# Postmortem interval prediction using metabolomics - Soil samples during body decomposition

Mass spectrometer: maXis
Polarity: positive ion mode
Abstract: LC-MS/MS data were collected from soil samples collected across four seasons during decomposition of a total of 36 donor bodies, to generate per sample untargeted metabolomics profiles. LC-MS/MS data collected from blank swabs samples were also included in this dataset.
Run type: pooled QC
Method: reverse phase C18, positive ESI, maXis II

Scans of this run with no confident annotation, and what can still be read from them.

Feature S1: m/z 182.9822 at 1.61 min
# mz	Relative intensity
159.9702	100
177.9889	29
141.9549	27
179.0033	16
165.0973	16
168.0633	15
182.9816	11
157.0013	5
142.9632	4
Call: Reads as inorganic or metal-containing ion. This scan alone may not settle the call. Estimated probability 0.68.

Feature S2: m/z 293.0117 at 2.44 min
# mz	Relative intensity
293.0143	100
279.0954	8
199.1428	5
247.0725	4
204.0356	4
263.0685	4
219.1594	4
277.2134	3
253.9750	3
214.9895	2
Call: The ion is C9H10N4NaO2S2+. This ion alone may not settle the call.

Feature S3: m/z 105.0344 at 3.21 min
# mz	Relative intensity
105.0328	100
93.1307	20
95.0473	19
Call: Ion formula probably C7H5O+. Possibly formed in the source.
